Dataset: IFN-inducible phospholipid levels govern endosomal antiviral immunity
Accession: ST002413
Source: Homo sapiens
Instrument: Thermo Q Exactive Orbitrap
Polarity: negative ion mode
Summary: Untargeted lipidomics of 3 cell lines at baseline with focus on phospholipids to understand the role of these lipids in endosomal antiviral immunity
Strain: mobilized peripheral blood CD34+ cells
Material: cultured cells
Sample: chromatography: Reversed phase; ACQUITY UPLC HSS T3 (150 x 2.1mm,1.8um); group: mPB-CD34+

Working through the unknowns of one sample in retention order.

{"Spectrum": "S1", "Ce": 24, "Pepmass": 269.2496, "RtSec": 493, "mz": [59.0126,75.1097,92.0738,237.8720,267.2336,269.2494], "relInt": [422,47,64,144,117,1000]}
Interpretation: C17H33O2-; most likely C17H34O2 as [M-H]-. No structure assigned. The spectrum may be mixed.

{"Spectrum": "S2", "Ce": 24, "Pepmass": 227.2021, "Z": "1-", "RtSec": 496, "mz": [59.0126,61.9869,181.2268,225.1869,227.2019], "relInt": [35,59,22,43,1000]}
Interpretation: The ion is C14H27O2-. A better scan would help confirm this.

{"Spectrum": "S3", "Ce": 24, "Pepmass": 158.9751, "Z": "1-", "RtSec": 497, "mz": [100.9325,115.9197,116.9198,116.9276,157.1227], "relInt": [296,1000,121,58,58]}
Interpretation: Reads as inorganic or metal-containing ion.

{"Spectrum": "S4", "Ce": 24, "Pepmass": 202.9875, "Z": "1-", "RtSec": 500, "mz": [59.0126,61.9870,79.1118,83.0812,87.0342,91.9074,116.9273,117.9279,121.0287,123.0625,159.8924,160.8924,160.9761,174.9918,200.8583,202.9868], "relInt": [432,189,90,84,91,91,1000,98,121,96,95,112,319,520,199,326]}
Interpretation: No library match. No confident formula. Losses from the precursor: CO to 174.9918, C2H2O to 160.9761.

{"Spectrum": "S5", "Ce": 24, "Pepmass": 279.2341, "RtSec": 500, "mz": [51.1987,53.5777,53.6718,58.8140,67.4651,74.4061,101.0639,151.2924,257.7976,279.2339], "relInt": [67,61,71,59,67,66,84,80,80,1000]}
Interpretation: The ion is C18H31O2-. A better scan would help confirm this.

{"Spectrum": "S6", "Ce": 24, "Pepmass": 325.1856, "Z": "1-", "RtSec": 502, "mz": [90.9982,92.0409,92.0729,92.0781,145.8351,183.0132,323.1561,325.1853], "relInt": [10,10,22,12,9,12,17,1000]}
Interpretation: C18H29O3S-; most likely C18H30O3S as [M-H]-. No structure assigned.

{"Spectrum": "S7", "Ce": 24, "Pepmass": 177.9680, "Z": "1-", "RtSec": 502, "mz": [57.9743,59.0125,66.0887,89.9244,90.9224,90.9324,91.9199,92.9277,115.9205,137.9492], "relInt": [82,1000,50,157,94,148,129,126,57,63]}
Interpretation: Reads as inorganic or metal-containing ion.

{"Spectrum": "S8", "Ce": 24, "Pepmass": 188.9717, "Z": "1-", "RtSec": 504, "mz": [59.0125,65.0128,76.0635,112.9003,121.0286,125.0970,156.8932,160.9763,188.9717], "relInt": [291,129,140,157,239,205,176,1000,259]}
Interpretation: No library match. No confident formula. Losses from the precursor: CO to 160.9763.

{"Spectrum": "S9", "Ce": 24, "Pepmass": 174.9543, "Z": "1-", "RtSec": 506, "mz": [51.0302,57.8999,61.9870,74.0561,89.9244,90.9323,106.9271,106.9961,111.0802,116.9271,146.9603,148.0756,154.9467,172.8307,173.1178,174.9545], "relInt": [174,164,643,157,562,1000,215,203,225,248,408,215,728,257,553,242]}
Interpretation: Reads as inorganic or metal-containing ion.

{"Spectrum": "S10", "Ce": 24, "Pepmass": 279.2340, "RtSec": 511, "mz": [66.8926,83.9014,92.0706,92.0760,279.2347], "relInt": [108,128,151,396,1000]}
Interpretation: The ion is C18H31O2-. Possibly formed in the source.

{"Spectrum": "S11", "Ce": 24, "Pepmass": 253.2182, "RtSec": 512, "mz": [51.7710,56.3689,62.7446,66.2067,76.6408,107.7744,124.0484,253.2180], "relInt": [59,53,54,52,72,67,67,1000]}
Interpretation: Best ion formula, uncertain: C16H29O2-. A better scan would help confirm this.

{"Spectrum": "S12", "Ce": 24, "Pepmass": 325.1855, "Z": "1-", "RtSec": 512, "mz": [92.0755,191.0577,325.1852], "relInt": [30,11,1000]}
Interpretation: Best ion formula, uncertain: C18H29O3S-. A better scan would help confirm this.

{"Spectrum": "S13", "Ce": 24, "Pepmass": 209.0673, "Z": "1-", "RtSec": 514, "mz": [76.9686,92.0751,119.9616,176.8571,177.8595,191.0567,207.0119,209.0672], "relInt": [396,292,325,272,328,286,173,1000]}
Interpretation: Reads as inorganic or metal-containing ion.

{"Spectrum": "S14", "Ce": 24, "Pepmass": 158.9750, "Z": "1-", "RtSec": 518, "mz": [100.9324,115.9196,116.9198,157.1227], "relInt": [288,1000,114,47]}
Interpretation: Reads as inorganic or metal-containing ion.

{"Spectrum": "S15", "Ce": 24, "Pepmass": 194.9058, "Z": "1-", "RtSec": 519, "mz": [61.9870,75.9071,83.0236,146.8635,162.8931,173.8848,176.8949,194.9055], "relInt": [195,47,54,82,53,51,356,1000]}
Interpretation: Reads as inorganic or metal-containing ion.
